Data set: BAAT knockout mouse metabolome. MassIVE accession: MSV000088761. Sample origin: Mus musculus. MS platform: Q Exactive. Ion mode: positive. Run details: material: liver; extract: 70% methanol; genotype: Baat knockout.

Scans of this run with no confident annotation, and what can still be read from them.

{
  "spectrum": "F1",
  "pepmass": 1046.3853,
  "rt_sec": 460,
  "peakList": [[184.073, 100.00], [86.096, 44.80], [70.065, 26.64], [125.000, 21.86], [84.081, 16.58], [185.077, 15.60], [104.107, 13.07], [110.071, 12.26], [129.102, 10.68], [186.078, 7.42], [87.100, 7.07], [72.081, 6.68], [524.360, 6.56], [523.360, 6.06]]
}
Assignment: Fragments with one fitting formula: 86.096 C5H12N+, 84.081 C5H10N+, 70.065 C4H8N+. Often a marker: 84.081 (lysine or pipecolate immonium), 70.065 (proline immonium); isomers are possible.

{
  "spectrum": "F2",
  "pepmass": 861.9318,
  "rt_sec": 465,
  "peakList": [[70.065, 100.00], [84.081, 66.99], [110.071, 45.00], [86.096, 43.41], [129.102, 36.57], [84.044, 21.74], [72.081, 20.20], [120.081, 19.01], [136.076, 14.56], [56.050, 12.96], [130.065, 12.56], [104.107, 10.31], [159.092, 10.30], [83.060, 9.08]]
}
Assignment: Fragments with one fitting formula: 110.071 C5H8N3+, 84.081 C5H10N+, 70.065 C4H8N+. Often a marker: 110.071 (histidine immonium), 84.081 (lysine or pipecolate immonium), 70.065 (proline immonium); isomers are possible.

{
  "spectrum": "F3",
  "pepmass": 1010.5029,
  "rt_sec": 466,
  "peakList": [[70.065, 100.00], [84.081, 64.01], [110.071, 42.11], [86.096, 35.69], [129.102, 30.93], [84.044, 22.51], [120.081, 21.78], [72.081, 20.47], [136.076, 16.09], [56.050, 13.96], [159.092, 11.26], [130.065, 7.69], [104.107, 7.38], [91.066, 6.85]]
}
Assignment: Fragments with one fitting formula: 110.071 C5H8N3+, 84.081 C5H10N+, 70.065 C4H8N+. Often a marker: 110.071 (histidine immonium), 84.081 (lysine or pipecolate immonium), 70.065 (proline immonium); isomers are possible.

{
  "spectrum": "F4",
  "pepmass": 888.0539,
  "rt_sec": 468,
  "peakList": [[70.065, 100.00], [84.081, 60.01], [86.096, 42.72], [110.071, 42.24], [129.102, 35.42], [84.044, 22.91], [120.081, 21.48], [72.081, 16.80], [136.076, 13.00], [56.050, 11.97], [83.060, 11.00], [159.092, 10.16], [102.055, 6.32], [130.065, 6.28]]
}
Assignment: Fragments with one fitting formula: 86.096 C5H12N+, 84.081 C5H10N+, 70.065 C4H8N+. Often a marker: 86.096 (leucine or isoleucine immonium), 84.081 (lysine or pipecolate immonium), 70.065 (proline immonium); isomers are possible.

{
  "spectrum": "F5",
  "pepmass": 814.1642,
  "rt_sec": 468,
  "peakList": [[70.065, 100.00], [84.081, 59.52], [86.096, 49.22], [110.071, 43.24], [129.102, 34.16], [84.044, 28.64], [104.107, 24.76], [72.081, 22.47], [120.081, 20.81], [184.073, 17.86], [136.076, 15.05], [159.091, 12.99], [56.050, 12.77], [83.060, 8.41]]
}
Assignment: Fragments with one fitting formula: 86.096 C5H12N+, 84.081 C5H10N+, 70.065 C4H8N+. Often a marker: 84.081 (lysine or pipecolate immonium), 70.065 (proline immonium); isomers are possible.

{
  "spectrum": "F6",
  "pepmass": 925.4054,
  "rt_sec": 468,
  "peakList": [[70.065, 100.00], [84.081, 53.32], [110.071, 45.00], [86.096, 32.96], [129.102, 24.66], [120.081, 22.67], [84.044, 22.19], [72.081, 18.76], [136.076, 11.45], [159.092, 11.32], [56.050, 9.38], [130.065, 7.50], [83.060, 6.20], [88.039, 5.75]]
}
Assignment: Fragments with one fitting formula: 110.071 C5H8N3+, 84.081 C5H10N+, 70.065 C4H8N+. Often a marker: 110.071 (histidine immonium), 84.081 (lysine or pipecolate immonium), 70.065 (proline immonium); isomers are possible.

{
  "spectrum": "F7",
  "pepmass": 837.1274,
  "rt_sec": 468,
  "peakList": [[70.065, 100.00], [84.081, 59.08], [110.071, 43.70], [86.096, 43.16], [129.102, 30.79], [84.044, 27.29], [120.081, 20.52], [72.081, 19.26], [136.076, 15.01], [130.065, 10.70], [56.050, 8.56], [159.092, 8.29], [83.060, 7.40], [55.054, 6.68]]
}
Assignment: Fragments with one fitting formula: 110.071 C5H8N3+, 84.081 C5H10N+, 70.065 C4H8N+. Often a marker: 110.071 (histidine immonium), 84.081 (lysine or pipecolate immonium), 70.065 (proline immonium); isomers are possible.
